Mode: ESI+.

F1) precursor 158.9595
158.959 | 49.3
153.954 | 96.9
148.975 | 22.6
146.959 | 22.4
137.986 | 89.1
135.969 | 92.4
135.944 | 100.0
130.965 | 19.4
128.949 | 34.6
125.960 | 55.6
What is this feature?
Likely inorganic or metal-containing ion. Eluted at 4.1 min.

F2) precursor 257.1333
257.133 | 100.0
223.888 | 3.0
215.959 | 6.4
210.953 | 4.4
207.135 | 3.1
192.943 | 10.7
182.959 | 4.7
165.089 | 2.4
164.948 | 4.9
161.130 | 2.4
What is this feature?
No annotation. Eluted at 4.3 min.

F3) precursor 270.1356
270.135 | 100.0 [C11H20N5OS+ (precursor)]
214.073 | 63.3 [C7H12N5OS+ (C4H8 lost)]
196.063 | 16.7 [C7H10N5S+ (C4H10O lost)]
158.048 | 3.5
148.049 | 2.7
148.044 | 2.7
148.039 | 2.8
148.033 | 3.8
148.028 | 2.0
Annotation?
C11H20N5OS+; most likely C11H19N5OS as [M+H]+. No structure assigned. Eluted at 3.6 min.

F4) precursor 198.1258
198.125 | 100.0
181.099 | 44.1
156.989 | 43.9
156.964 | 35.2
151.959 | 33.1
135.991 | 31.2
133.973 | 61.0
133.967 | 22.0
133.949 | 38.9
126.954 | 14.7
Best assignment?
Best ion formula, uncertain: C14H16N+. Some main peaks are unassigned, so the spectrum may be mixed. Eluted at 3.8 min.

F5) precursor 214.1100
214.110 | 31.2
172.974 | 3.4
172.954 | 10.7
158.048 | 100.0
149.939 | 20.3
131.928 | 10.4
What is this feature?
Tentatively CSc1nc(N)nc(NC(C)(C)C)n1 or a related isomer (C8H15N5S, [M+H]+). Class: Triazines. Eluted at 4.8 min.
Possible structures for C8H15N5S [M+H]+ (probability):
- CSc1nc(N)nc(NC(C)(C)C)n1 (0.47)
- none of these (0.53)

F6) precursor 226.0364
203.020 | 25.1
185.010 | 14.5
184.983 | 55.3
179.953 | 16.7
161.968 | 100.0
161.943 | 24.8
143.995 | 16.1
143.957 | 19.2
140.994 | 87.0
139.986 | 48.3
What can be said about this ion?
Likely metal adduct ion. Eluted at 5.1 min.

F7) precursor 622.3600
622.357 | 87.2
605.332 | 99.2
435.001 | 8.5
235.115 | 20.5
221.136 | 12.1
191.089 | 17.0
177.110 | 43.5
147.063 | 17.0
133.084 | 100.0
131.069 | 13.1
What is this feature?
Neutral losses: NH3 to 605.332. Fragments with one fitting formula: 147.063 C6H11O4+, 133.084 C6H13O3+, 131.069 C6H11O3+. Possible markers: 133.084 (polyethylene glycol unit). Tentative formulas, best first: C26H56NO15+ 0.16. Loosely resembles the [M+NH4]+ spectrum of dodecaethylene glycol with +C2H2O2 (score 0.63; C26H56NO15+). Eluted at 3.8 min.

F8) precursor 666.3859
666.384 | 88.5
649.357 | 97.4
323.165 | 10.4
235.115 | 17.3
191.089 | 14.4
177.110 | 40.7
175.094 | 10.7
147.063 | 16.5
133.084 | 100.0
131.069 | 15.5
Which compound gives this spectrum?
Neutral losses: NH3 to 649.357. Fragments with one fitting formula: 147.063 C6H11O4+, 133.084 C6H13O3+, 131.069 C6H11O3+. Possible markers: 133.084 (polyethylene glycol unit). Tentative formulas, best first: C32H57N3NaO10+ 0.21. Eluted at 3.9 min.

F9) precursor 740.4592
740.456 | 59.7 [C32H70NO17+ (precursor)]
723.430 | 74.7 [C32H67O17+ (NH3 lost)]
353.213 | 6.0 [C16H33O8+]
283.171 | 5.7
265.162 | 5.5 [C12H25O6+]
221.135 | 10.4 [C10H21O5+]
177.110 | 44.9 [C8H17O4+]
175.094 | 8.5 [C8H15O4+]
133.084 | 100.0 [C6H13O3+]
131.068 | 8.1 [C6H11O3+]
Which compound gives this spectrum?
[M+NH4]+ of C32H66O17; probably HO-PEG16-OH, OCCOCCOCCOCCOCCOCCOCCOCCOCCOCCOCCOCCOCCOCCOCCOCCO or a near isomer. Eluted at 4.0 min.
Possible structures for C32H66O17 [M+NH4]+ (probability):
- HO-PEG16-OH, OCCOCCOCCOCCOCCOCCOCCOCCOCCOCCOCCOCCOCCOCCOCCOCCO (0.47)
- CCOC(O)COCCOCCOCCOCCOCCOCCOCCOCCOCCOCCOCCOCCOCCOCCO (0.05)
- none of these (0.48)

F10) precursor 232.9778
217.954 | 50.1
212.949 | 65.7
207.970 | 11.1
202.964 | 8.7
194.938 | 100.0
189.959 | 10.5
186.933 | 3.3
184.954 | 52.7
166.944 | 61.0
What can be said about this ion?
Likely inorganic or metal-containing ion. Eluted at 5.3 min.

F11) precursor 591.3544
591.353 | 20.5 [C26H55O14+ (precursor)]
488.463 | 6.3
433.764 | 5.8
283.172 | 7.1 [C12H27O7+]
280.149 | 5.8
221.136 | 8.0 [C10H21O5+]
177.110 | 39.9 [C8H17O4+]
175.094 | 9.6 [C8H15O4+]
133.084 | 100.0 [C6H13O3+]
131.069 | 6.4 [C6H11O3+]
Identity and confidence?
Tentatively HO-PEG13-OH, OCCOCCOCCOCCOCCOCCOCCOCCOCCOCCOCCOCCOCCO (C26H54O14, [M+H]+). Class: Organooxygen compounds. Eluted at 3.7 min.
Possible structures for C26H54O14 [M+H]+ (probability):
- HO-PEG13-OH, OCCOCCOCCOCCOCCOCCOCCOCCOCCOCCOCCOCCOCCO (0.57)
- none of these (0.43)

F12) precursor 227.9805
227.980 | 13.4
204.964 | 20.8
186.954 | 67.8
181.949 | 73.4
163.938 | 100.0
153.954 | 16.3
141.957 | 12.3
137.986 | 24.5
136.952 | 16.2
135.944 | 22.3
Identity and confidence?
Likely inorganic or metal-containing ion. Eluted at 5.3 min.

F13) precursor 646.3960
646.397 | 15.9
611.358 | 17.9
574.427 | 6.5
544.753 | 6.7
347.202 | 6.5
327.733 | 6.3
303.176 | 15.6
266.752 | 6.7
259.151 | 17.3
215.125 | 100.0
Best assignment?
Neutral losses: H2O + NH3 to 611.358. Eluted at 5.8 min.

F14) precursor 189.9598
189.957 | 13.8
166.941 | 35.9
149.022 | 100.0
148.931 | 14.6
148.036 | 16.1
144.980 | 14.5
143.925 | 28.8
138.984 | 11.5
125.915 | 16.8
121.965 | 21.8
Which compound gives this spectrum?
Likely inorganic or metal-containing ion. Eluted at 5.2 min.

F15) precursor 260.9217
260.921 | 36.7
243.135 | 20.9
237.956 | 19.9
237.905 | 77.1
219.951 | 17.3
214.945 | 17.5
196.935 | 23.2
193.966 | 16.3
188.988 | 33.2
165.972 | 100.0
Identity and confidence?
No annotation. Eluted at 5.9 min.

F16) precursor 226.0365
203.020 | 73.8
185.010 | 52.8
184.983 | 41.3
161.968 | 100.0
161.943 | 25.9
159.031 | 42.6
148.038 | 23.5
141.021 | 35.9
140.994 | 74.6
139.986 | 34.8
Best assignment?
Likely metal adduct ion. Eluted at 3.8 min.

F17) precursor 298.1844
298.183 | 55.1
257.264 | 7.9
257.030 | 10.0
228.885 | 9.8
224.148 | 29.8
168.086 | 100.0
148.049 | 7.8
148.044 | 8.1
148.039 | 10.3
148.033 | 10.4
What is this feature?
Fragments with one fitting formula: 168.086 C6H10N5O+. Tentative formulas, best first: C13H24N5O3+ 0.09. Eluted at 4.1 min.

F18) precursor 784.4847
784.482 | 60.7 [C34H74NO18+ (precursor)]
767.455 | 56.9 [C34H71O18+ (NH3 lost)]
573.346 | 5.3
353.213 | 4.6 [C16H33O8+]
283.172 | 8.6 [C12H27O7+]
221.135 | 6.8 [C10H21O5+]
177.110 | 42.3 [C8H17O4+]
175.094 | 6.5 [C8H15O4+]
133.084 | 100.0 [C6H13O3+]
131.069 | 8.9 [C6H11O3+]
What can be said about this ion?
[M+NH4]+ of C34H70O18; probably HO-PEG17-OH, OCCOCCOCCOCCOCCOCCOCCOCCOCCOCCOCCOCCOCCOCCOCCOCCOCCO or a near isomer. Class: Organooxygen compounds. Eluted at 4.1 min.
Possible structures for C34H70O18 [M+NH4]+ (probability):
- HO-PEG17-OH, OCCOCCOCCOCCOCCOCCOCCOCCOCCOCCOCCOCCOCCOCCOCCOCCOCCO (0.33)
- none of these (0.67)

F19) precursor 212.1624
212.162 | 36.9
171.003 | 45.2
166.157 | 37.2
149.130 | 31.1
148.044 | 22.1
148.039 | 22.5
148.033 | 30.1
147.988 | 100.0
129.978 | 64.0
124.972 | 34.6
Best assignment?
Best ion formula, uncertain: C12H22NO2+. Eluted at 5.6 min.

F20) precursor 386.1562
386.155 | 100.0 [C21H24NO6+ (precursor)]
369.151 | 3.9
368.145 | 4.7 [C21H22NO5+ (H2O lost)]
327.142 | 29.6 [C19H21NO4+•]
310.139 | 7.3 [C19H20NO3+ (C2H4O3 lost)]
268.130 | 4.6 [C17H18NO2+ (C4H6O4 lost)]
267.121 | 4.5
204.099 | 11.1 [C12H14NO2+ (C9H10O4 lost)]
148.035 | 7.4
148.025 | 3.6
What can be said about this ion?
C21H24NO6+; most likely C21H23NO6 as [M+H]+. No structure assigned. Class: Morphinans. Eluted at 4.0 min.

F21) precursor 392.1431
392.142 | 100.0 [C21H23NNaO5+ (precursor)]
364.059 | 2.0
332.122 | 10.2 [C19H19NNaO3+ (C2H4O2 lost)]
310.140 | 15.0 [C19H20NO3+ (C2H3NaO2 lost)]
290.112 | 5.9 [C17H17NNaO2+ (C4H6O3 lost)]
268.129 | 2.5 [C17H18NO2+ (C4H5NaO3 lost)]
203.068 | 1.2 [C12H11O3+ (C9H12NNaO2 lost)]
167.032 | 2.0 [C8H7O4+]
150.025 | 8.8
149.022 | 15.9 [C8H5O3+]
Identity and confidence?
Likely Diacetylmorphine (Heroin), CC(=O)Oc1ccc2c3c1OC1C(OC(C)=O)C=CC4C(C2)N(C)CCC341 (C21H23NO5, [M+Na]+). Class: Morphinans. Eluted at 3.9 min.
Possible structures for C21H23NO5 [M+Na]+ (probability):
- Diacetylmorphine (Heroin), CC(=O)Oc1ccc2c3c1OC1C(OC(C)=O)C=CC4C(C2)N(C)CCC341 (0.75)
- COc1ccc2c3c1OC1C(OC(C)=O)=CCC4C(C2)N(C(C)=O)CCC314 (0.07)
- CC(=O)OC12CCC(=O)C3Oc4c(C)ccc5c4C31CCN(C(C)=O)C2C5 (0.04)
- none of these (0.14)

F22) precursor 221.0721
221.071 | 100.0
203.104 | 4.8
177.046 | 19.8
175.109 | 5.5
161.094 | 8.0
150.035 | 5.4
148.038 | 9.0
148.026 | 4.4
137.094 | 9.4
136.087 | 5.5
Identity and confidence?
Best ion formula, uncertain: C11H13N2OS+. Eluted at 5.8 min.

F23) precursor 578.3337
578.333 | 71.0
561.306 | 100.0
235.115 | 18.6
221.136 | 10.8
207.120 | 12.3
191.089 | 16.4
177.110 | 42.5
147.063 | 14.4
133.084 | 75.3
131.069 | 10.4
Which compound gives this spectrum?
Neutral losses: NH3 to 561.306. Fragments with one fitting formula: 147.063 C6H11O4+, 133.084 C6H13O3+, 131.069 C6H11O3+. Possible markers: 133.084 (polyethylene glycol unit). Tentative formulas, best first: C24H52NO14+ 0.28. Eluted at 3.6 min.

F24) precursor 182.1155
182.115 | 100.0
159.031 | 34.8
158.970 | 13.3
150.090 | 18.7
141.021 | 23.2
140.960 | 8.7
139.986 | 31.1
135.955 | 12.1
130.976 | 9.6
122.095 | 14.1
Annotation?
Best ion formula, uncertain: C10H16NO2+. Eluted at 4.1 min.

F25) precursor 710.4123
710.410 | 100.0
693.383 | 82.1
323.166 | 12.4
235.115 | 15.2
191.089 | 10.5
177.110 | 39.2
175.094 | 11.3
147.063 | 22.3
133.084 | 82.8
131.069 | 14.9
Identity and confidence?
Fragments with one fitting formula: 147.063 C6H11O4+, 133.084 C6H13O3+, 131.069 C6H11O3+. Possible markers: 133.084 (polyethylene glycol unit). Eluted at 4.0 min.

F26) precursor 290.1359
290.135 | 33.0 [C16H20NO4+ (precursor)]
168.100 | 100.0 [C9H14NO2+ (C7H6O2 lost)]
136.074 | 54.8 [C8H10NO+ (C8H10O3 lost)]
What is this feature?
Tentatively Norcocaine, COC(=O)C1C2CCC(CC1OC(=O)c1ccccc1)N2 or a related isomer (C16H19NO4, [M+H]+). Eluted at 4.3 min.
Possible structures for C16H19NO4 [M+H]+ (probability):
- Norcocaine, COC(=O)C1C2CCC(CC1OC(=O)c1ccccc1)N2 (0.41)
- Benzoylecgonine, CN1C2CCC1C(C(=O)O)C(OC(=O)c1ccccc1)C2 (0.07)
- none of these (0.52)

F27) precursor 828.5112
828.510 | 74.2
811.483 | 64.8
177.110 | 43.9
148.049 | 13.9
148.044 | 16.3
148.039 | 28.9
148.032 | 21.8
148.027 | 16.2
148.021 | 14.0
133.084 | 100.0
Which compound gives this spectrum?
Neutral losses: NH3 to 811.483. Fragments with one fitting formula: 133.084 C6H13O3+. Possible markers: 133.084 (polyethylene glycol unit). Eluted at 4.2 min.

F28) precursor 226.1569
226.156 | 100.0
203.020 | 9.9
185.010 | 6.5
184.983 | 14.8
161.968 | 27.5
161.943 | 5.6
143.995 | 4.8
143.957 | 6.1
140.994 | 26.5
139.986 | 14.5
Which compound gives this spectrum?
No annotation. Eluted at 5.2 min.

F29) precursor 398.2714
381.243 | 17.9 [C18H37O8+ (NH3 lost)]
356.863 | 4.3
333.849 | 6.7
305.854 | 4.9
189.110 | 12.9 [C9H17O4+]
148.047 | 6.3
148.037 | 12.0
148.031 | 5.9
148.026 | 6.4
131.069 | 100.0 [C6H11O3+]
Identity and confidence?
C18H40NO8+; most likely C18H36O8 as [M+NH4]+. No structure assigned. Eluted at 5.7 min.

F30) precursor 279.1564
279.154 | 6.1 [C16H23O4+ (precursor)]
219.054 | 4.6
214.920 | 6.0
213.920 | 4.4
170.930 | 3.2
149.021 | 100.0 [C8H5O3+ (C8H18O lost)]
Which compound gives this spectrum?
C16H23O4+; most likely C16H22O4 as [M+H]+. No structure assigned. Class: Benzene and substituted derivatives. Eluted at 4.9 min.
Possible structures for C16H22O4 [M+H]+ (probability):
- Dibutyl phthalate, CCCCOC(=O)c1ccccc1C(=O)OCCCC (0.13)
- Diisobutyl phthalate, CC(C)COC(=O)c1ccccc1C(=O)OCC(C)C (0.08)
- Octyl hydrogen phthalate, CCCCCCCCOC(=O)c1ccccc1C(=O)O (0.07)
- none of these (0.72)

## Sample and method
Instrument: Orbitrap Fusion
Sample metadata: run type: blank; method: positive mode MS2, Orbitrap Fusion
Dataset: DOM Interlab-LCMS 2021 - lab20
Tags: DOM, Inter-Lab study
Repository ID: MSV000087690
